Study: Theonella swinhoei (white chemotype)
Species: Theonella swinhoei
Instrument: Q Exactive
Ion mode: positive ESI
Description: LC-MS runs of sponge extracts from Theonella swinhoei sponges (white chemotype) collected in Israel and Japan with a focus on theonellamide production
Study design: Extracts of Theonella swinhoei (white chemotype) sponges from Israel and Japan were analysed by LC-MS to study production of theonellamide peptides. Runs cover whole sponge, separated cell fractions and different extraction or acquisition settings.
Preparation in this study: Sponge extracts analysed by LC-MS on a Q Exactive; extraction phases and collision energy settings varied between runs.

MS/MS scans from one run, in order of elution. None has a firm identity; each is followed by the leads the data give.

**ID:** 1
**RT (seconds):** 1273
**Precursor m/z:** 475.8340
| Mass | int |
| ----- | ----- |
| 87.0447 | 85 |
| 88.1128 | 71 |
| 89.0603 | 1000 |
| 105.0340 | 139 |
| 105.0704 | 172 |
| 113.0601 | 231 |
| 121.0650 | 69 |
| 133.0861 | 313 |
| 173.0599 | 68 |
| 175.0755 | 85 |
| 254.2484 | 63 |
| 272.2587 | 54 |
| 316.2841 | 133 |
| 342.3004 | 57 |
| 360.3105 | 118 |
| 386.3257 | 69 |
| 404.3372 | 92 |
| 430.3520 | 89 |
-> Small ions: 113.0601 C6H9O2+, 105.0704 C8H9+, 89.0603 C4H9O2+, 88.1128 C5H14N+, 87.0447 C4H7O2+. Commonly read as 89.0603 (polyethylene glycol unit), though other structures fit. No formula scored well. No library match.

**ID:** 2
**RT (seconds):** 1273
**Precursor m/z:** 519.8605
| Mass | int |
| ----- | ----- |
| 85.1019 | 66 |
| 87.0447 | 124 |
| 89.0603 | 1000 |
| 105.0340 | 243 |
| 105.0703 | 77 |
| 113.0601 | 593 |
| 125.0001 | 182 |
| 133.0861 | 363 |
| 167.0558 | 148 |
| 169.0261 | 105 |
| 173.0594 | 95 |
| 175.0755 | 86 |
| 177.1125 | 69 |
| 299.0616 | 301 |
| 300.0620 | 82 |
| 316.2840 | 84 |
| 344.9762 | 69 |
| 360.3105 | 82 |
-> Small ions: 113.0601 C6H9O2+, 105.0703 C8H9+, 89.0603 C4H9O2+, 87.0447 C4H7O2+, 85.1019 C6H13+. Commonly read as 89.0603 (polyethylene glycol unit), though other structures fit. No formula scored well. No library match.

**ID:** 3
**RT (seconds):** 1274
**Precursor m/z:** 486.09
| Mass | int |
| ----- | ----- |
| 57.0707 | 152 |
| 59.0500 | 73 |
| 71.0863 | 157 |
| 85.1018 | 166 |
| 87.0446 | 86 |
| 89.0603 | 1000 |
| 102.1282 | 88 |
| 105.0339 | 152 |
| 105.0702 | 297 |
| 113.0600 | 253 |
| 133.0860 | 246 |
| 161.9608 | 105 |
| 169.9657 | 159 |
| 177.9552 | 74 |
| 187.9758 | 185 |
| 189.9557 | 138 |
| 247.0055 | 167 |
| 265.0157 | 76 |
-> Small ions: 113.0600 C6H9O2+, 105.0702 C8H9+, 102.1282 C6H16N+, 89.0603 C4H9O2+, 87.0446 C4H7O2+, 85.1018 C6H13+, 71.0863 C5H11+, 59.0500 C3H7O+, 57.0707 C4H9+. Commonly read as 89.0603 (polyethylene glycol unit), though other structures fit. No formula scored well. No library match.

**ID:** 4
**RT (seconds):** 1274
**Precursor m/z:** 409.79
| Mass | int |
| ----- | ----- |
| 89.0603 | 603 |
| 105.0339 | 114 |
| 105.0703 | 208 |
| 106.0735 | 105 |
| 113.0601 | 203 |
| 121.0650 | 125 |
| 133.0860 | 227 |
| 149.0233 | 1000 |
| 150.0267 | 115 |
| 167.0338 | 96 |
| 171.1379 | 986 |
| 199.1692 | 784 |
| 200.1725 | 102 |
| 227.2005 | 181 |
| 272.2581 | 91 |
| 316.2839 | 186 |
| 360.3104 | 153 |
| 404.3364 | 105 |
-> Small ions: 113.0601 C6H9O2+, 105.0703 C8H9+, 89.0603 C4H9O2+. Commonly read as 89.0603 (polyethylene glycol unit), though other structures fit. No formula scored well. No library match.

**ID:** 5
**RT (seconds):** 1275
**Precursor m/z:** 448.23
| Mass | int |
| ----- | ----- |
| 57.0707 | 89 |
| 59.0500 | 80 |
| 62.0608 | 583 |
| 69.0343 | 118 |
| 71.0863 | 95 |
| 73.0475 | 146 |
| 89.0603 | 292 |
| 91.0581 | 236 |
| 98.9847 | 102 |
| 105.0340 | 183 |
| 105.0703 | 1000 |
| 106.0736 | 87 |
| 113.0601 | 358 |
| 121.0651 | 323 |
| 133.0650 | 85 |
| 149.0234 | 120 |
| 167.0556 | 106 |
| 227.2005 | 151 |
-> Small ions: 121.0651 C8H9O+, 113.0601 C6H9O2+, 105.0703 C8H9+, 89.0603 C4H9O2+, 71.0863 C5H11+, 69.0343 C4H5O+, 62.0608 C2H8NO+, 59.0500 C3H7O+, 57.0707 C4H9+. Commonly read as 89.0603 (polyethylene glycol unit), though other structures fit. No formula scored well. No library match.

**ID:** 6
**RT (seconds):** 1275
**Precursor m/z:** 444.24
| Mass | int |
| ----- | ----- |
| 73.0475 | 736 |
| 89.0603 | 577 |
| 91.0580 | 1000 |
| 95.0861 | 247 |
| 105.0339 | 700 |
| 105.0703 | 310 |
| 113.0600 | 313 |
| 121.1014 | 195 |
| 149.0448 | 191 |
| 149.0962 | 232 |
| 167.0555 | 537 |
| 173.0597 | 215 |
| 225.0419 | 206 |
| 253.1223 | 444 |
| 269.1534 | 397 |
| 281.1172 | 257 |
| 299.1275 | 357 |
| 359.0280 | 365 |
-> Small ions: 121.1014 C9H13+, 113.0600 C6H9O2+, 105.0703 C8H9+, 95.0861 C7H11+, 89.0603 C4H9O2+. Commonly read as 89.0603 (polyethylene glycol unit), though other structures fit. No formula scored well. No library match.

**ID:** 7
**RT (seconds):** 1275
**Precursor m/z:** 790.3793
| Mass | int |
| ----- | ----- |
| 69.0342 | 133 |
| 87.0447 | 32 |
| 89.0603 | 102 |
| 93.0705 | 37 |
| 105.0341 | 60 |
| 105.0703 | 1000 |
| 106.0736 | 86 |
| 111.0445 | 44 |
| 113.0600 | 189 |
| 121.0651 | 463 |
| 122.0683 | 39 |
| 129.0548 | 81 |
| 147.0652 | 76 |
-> Small ions: 121.0651 C8H9O+, 113.0600 C6H9O2+, 105.0703 C8H9+, 89.0603 C4H9O2+, 69.0342 C4H5O+. No formula scored well. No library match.

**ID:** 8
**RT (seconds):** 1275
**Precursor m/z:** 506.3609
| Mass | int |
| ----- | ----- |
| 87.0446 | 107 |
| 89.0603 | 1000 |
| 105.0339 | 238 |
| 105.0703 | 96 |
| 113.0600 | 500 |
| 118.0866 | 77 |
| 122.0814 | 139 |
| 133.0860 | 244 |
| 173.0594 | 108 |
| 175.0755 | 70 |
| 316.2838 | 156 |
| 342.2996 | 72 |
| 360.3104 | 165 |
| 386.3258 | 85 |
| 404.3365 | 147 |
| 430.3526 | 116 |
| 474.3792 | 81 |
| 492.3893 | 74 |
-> Small ions: 122.0814 C4H12NO3+, 118.0866 C5H12NO2+, 113.0600 C6H9O2+, 105.0703 C8H9+, 89.0603 C4H9O2+, 87.0446 C4H7O2+. Commonly read as 89.0603 (polyethylene glycol unit), though other structures fit. No formula scored well. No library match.

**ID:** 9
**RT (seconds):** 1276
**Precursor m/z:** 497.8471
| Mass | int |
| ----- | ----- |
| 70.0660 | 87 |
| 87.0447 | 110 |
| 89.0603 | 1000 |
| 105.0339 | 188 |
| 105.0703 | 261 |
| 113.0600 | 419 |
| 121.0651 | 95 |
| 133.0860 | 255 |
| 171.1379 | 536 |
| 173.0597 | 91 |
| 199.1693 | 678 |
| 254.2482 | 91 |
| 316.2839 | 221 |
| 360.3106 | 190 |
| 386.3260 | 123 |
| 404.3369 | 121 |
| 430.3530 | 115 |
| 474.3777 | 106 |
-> Small ions: 121.0651 C8H9O+, 113.0600 C6H9O2+, 105.0703 C8H9+, 89.0603 C4H9O2+, 87.0447 C4H7O2+, 70.0660 C4H8N+. Commonly read as 89.0603 (polyethylene glycol unit), though other structures fit. No formula scored well. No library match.

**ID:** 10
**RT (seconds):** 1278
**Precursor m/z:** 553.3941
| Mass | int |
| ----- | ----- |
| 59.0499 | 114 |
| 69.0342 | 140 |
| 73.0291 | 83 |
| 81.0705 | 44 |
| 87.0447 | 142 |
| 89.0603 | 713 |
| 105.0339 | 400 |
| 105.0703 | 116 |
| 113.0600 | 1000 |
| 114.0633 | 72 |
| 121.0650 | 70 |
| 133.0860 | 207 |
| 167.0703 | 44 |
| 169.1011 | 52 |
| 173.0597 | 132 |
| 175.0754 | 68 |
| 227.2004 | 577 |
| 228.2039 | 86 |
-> Small ions: 121.0650 C8H9O+, 113.0600 C6H9O2+, 105.0703 C8H9+, 89.0603 C4H9O2+, 87.0447 C4H7O2+, 73.0291 C3H5O2+, 69.0342 C4H5O+, 59.0499 C3H7O+. Commonly read as 89.0603 (polyethylene glycol unit), though other structures fit. No formula scored well. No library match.

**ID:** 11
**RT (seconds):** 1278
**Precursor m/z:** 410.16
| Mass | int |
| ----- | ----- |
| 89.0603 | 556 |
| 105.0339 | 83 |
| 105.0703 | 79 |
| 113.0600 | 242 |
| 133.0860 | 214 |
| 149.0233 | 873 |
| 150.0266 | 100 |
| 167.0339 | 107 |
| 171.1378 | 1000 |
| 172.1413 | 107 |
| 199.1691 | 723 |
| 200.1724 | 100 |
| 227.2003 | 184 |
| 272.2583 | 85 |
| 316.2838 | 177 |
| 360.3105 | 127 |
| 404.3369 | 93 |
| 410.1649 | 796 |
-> Small ions: 113.0600 C6H9O2+, 105.0703 C8H9+, 89.0603 C4H9O2+. Commonly read as 89.0603 (polyethylene glycol unit), though other structures fit. No formula scored well. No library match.

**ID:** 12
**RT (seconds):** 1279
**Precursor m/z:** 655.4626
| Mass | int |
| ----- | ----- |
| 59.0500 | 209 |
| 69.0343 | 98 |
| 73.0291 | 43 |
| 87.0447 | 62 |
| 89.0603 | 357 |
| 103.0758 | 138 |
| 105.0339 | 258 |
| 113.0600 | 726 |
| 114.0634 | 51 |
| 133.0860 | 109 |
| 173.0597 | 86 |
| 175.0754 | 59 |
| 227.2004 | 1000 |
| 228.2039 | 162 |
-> Small ions: 113.0600 C6H9O2+, 103.0758 C5H11O2+, 89.0603 C4H9O2+, 87.0447 C4H7O2+, 69.0343 C4H5O+, 59.0500 C3H7O+. Commonly read as 89.0603 (polyethylene glycol unit), though other structures fit. No formula scored well. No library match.

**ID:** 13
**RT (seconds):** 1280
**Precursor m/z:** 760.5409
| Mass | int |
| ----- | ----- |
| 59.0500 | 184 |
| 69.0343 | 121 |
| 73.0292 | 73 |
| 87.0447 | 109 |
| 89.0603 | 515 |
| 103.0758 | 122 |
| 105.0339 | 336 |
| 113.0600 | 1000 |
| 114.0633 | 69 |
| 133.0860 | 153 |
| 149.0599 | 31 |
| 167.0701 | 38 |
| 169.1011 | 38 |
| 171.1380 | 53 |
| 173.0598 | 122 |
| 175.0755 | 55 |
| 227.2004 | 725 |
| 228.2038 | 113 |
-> Small ions: 113.0600 C6H9O2+, 103.0758 C5H11O2+, 89.0603 C4H9O2+, 87.0447 C4H7O2+, 73.0292 C3H5O2+, 69.0343 C4H5O+, 59.0500 C3H7O+. Commonly read as 89.0603 (polyethylene glycol unit), though other structures fit. No formula scored well. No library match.

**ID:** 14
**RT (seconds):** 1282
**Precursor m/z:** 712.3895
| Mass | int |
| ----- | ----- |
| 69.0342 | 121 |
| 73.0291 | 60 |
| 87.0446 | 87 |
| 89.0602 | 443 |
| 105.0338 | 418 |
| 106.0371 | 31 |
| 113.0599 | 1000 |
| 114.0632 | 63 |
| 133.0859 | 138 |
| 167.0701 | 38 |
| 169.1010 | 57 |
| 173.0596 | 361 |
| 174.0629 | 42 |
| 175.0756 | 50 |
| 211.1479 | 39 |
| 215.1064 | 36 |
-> Small ions: 113.0599 C6H9O2+, 89.0602 C4H9O2+, 87.0446 C4H7O2+, 73.0291 C3H5O2+, 69.0342 C4H5O+. Commonly read as 89.0602 (polyethylene glycol unit), though other structures fit. No formula scored well. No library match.

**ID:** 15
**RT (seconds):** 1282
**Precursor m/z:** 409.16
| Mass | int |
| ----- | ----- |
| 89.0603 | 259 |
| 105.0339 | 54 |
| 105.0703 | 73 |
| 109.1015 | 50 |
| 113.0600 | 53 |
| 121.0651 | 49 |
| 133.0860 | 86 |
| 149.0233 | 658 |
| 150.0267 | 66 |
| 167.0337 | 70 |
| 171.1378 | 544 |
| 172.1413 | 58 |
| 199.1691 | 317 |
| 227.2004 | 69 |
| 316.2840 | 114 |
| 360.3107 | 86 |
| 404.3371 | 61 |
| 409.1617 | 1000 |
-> Small ions: 121.0651 C8H9O+, 113.0600 C6H9O2+, 109.1015 C8H13+, 105.0703 C8H9+, 89.0603 C4H9O2+. Commonly read as 89.0603 (polyethylene glycol unit), though other structures fit. No formula scored well. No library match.

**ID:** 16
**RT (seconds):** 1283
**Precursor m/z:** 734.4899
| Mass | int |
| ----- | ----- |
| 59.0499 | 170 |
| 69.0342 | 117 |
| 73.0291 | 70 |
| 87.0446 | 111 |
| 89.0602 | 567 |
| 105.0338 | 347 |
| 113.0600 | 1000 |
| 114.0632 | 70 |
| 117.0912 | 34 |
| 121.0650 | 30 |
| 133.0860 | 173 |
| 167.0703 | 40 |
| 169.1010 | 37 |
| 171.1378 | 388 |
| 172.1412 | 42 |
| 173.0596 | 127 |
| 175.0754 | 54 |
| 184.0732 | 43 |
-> Small ions: 113.0600 C6H9O2+, 89.0602 C4H9O2+, 87.0446 C4H7O2+, 73.0291 C3H5O2+, 69.0342 C4H5O+, 59.0499 C3H7O+. Commonly read as 89.0602 (polyethylene glycol unit), though other structures fit. No formula scored well. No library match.

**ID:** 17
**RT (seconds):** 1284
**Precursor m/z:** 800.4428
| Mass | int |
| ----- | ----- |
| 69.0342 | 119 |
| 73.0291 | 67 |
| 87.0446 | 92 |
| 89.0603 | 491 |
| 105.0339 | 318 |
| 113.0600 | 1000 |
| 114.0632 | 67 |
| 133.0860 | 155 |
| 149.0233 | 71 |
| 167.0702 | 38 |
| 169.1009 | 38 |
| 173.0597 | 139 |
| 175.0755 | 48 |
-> Small ions: 113.0600 C6H9O2+, 89.0603 C4H9O2+, 87.0446 C4H7O2+, 73.0291 C3H5O2+, 69.0342 C4H5O+. Commonly read as 89.0603 (polyethylene glycol unit), though other structures fit. No formula scored well. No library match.

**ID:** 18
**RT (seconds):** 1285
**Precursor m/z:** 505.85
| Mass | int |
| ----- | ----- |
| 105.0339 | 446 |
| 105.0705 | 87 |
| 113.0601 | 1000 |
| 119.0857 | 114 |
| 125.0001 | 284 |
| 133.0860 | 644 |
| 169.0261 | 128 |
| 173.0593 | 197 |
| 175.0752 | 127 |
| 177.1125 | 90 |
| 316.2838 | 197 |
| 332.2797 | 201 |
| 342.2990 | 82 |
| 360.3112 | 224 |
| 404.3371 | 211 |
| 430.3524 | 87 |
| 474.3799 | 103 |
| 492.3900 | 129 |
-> Small ions: 119.0857 C9H11+, 113.0601 C6H9O2+, 105.0705 C8H9+. No formula scored well. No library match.

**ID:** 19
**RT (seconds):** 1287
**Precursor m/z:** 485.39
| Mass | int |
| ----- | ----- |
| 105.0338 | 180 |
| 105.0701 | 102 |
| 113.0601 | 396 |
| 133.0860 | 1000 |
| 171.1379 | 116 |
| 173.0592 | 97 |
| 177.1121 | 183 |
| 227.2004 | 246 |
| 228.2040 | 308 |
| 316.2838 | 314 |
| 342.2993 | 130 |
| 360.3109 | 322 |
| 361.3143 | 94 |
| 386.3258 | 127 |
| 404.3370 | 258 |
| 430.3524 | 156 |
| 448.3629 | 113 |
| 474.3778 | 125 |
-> Small ions: 113.0601 C6H9O2+, 105.0701 C8H9+. No formula scored well. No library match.

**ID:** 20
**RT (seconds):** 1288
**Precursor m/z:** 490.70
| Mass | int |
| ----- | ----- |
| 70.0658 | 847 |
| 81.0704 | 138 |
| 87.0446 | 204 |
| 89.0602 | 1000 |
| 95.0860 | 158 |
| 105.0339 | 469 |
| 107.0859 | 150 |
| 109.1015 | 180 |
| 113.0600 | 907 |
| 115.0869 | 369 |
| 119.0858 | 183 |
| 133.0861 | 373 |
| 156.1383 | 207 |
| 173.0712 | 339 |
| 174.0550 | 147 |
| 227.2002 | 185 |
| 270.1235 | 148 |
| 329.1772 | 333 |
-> Small ions: 119.0858 C9H11+, 115.0869 C5H11N2O+, 113.0600 C6H9O2+, 109.1015 C8H13+, 107.0859 C8H11+, 95.0860 C7H11+, 89.0602 C4H9O2+, 87.0446 C4H7O2+, 81.0704 C6H9+, 70.0658 C4H8N+. Commonly read as 89.0602 (polyethylene glycol unit), 70.0658 (proline immonium), though other structures fit. No formula scored well. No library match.

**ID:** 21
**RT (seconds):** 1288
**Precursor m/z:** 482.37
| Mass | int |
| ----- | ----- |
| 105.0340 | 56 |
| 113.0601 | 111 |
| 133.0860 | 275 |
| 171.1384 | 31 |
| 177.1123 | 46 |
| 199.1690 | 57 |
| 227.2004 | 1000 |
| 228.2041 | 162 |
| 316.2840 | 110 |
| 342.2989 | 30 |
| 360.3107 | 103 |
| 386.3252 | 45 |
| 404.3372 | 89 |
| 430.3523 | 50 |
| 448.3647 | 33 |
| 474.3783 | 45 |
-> Small ions: 113.0601 C6H9O2+. No formula scored well. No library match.

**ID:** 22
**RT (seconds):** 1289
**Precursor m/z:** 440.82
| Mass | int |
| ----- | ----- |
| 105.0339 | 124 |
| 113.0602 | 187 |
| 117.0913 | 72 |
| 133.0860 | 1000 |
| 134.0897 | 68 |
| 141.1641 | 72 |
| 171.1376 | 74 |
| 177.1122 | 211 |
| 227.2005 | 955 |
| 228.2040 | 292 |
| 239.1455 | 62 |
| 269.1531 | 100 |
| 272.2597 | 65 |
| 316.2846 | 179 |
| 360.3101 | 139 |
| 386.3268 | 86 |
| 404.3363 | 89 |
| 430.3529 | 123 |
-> Small ions: 141.1641 C10H21+, 117.0913 C6H13O2+, 113.0602 C6H9O2+. No formula scored well. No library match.

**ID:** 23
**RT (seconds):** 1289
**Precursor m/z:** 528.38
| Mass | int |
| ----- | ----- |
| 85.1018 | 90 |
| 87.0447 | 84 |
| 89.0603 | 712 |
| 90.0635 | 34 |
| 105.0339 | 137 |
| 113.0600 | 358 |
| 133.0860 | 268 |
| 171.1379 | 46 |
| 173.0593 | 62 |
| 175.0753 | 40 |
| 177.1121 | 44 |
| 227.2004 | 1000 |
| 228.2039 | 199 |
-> Small ions: 113.0600 C6H9O2+, 89.0603 C4H9O2+, 87.0447 C4H7O2+, 85.1018 C6H13+. Commonly read as 89.0603 (polyethylene glycol unit), though other structures fit. No formula scored well. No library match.

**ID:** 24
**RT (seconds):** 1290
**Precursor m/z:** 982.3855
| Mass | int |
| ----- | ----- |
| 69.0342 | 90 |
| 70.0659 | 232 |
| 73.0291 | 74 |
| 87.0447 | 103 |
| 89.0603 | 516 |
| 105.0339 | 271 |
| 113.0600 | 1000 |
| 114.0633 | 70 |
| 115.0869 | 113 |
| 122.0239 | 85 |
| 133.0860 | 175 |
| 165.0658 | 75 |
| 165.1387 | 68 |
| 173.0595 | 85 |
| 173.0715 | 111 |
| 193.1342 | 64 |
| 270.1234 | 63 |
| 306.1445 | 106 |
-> Small ions: 165.1387 C10H17N2+, 115.0869 C5H11N2O+, 113.0600 C6H9O2+, 89.0603 C4H9O2+, 87.0447 C4H7O2+, 73.0291 C3H5O2+, 70.0659 C4H8N+, 69.0342 C4H5O+. Commonly read as 89.0603 (polyethylene glycol unit), 70.0659 (proline immonium), though other structures fit. No formula scored well. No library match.

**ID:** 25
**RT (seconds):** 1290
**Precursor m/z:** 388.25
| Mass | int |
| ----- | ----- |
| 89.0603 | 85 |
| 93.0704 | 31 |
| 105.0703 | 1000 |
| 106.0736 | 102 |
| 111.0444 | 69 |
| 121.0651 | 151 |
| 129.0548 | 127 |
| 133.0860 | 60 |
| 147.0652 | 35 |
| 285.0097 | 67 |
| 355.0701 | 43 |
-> Reads as siloxane background ion. A better scan would help confirm this.
